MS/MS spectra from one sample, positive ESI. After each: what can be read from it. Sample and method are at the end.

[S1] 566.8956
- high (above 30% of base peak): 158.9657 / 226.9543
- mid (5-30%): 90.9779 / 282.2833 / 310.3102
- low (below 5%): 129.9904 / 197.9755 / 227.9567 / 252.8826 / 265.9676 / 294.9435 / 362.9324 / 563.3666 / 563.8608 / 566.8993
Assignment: Likely inorganic or metal-containing ion. RT 597 s.

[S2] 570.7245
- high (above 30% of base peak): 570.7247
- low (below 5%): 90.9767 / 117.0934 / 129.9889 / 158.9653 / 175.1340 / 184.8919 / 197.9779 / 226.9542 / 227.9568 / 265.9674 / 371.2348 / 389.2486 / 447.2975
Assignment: Likely inorganic or metal-containing ion. A better scan would help confirm this. RT 597 s.

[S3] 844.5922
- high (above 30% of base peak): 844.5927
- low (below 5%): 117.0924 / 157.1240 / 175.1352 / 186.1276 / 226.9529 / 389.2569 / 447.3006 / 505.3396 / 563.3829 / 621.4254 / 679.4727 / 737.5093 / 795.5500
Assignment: Tentative composition C49H83NO8P+. A better scan would help confirm this. RT 601 s.

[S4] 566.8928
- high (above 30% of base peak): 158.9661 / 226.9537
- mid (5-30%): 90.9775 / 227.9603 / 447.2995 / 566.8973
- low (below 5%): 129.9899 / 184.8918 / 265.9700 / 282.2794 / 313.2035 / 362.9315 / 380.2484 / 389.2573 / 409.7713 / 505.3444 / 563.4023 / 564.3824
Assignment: Likely inorganic or metal-containing ion. RT 605 s.

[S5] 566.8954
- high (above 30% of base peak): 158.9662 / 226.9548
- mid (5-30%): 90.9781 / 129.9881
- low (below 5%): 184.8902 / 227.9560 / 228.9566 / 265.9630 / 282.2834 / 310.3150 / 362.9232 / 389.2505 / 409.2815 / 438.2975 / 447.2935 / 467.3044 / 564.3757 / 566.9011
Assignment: Likely inorganic or metal-containing ion. RT 606 s.

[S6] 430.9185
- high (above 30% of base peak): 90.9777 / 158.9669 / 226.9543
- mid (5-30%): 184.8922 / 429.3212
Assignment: Likely inorganic or metal-containing ion. RT 607 s.

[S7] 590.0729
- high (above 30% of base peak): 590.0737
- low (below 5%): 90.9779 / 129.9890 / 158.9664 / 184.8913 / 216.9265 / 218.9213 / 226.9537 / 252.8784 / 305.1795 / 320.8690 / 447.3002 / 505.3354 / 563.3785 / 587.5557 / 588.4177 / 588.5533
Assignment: Likely inorganic or metal-containing ion. RT 609 s.

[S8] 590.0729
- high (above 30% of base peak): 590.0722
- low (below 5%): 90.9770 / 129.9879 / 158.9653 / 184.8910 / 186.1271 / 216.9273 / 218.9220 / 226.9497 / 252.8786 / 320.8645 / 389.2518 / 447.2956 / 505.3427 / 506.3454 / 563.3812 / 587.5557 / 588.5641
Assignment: Likely inorganic or metal-containing ion. RT 611 s.

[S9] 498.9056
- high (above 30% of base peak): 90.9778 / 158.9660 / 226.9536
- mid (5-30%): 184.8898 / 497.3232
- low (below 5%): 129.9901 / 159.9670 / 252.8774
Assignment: Likely salt cluster ion: C7H3O10F6Na6+. RT 622 s.

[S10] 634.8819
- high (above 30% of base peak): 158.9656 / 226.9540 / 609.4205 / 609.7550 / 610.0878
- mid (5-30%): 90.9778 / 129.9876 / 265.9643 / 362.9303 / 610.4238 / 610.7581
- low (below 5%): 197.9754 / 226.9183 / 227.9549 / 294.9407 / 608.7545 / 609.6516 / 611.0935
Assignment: Likely inorganic or metal-containing ion. RT 632 s.

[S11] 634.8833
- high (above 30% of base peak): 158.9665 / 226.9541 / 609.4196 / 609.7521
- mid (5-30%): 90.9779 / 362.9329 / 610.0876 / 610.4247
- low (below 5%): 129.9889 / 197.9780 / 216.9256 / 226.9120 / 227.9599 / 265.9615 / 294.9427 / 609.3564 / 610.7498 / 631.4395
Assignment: Likely inorganic or metal-containing ion. RT 634 s.

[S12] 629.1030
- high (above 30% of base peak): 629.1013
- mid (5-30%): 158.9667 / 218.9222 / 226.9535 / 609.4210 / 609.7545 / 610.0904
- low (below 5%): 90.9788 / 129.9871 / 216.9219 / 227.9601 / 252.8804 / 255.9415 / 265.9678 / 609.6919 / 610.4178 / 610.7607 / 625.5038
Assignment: Likely inorganic or metal-containing ion. RT 634 s.

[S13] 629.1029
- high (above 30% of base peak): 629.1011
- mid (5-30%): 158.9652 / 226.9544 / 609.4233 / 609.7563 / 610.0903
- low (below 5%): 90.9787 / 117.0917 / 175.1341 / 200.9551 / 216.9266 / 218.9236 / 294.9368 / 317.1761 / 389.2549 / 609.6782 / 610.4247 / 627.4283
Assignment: Likely inorganic or metal-containing ion. RT 635 s.

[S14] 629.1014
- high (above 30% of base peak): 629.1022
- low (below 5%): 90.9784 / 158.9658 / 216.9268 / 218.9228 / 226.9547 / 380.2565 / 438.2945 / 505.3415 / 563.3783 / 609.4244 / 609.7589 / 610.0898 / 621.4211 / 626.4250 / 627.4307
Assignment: Likely inorganic or metal-containing ion. RT 637 s.

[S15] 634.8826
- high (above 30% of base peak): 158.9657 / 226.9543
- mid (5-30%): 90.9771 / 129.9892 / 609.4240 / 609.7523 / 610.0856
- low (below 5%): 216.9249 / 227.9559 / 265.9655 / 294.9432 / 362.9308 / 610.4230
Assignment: Likely inorganic or metal-containing ion. RT 637 s.

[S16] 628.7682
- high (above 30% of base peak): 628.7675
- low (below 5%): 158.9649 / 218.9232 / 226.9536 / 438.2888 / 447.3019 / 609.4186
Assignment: Likely inorganic or metal-containing ion. A better scan would help confirm this. RT 638 s.

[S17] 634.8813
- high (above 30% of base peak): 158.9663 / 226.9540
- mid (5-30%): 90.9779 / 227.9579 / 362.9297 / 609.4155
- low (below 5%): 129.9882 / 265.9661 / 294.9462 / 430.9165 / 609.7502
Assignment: Likely inorganic or metal-containing ion. RT 639 s.

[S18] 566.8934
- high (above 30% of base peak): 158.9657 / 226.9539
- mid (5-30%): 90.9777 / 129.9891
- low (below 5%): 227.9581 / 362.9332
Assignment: Likely inorganic or metal-containing ion. RT 640 s.

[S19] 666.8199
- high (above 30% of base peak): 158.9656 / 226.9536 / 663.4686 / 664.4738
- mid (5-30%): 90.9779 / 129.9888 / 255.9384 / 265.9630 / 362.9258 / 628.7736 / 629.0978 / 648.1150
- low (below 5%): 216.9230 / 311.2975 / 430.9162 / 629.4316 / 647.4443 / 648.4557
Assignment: Likely inorganic or metal-containing ion. RT 647 s.

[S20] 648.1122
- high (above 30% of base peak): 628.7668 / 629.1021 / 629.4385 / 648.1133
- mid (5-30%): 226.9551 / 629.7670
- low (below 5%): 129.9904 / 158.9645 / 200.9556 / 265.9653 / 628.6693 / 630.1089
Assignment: Likely inorganic or metal-containing ion. A better scan would help confirm this. RT 647 s.

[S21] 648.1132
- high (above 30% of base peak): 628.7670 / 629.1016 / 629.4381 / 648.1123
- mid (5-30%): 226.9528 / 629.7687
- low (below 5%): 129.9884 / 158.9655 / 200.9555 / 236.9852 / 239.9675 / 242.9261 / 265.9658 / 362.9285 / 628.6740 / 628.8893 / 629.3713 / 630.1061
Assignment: Likely inorganic or metal-containing ion. A better scan would help confirm this. RT 648 s.

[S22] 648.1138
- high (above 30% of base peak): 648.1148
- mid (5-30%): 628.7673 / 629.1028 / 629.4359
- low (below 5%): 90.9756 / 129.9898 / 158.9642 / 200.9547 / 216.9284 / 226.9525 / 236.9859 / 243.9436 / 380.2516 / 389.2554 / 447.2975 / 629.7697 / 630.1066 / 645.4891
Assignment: Likely inorganic or metal-containing ion. A better scan would help confirm this. RT 650 s.

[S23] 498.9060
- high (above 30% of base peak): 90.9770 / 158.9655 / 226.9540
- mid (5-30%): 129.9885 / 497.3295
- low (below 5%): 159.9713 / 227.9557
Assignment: Likely salt cluster ion: C7H3O10F6Na6+. RT 652 s.

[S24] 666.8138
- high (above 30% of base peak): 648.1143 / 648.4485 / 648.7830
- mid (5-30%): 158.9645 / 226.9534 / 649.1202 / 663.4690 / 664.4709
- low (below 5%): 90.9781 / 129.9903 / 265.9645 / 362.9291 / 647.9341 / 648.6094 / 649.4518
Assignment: Likely inorganic or metal-containing ion. A better scan would help confirm this. RT 662 s.

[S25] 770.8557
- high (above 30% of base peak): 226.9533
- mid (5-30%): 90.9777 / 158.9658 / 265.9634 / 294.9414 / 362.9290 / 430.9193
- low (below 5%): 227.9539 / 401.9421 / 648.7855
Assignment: Likely salt cluster ion: C11H7O18F6Na10+. A better scan would help confirm this. RT 663 s.

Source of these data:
Study organism: Mus musculus
Instrument: impact
Preparation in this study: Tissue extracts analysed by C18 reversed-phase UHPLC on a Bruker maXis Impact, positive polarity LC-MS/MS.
Method: C18 RP-UHPLC positive maXis Impact
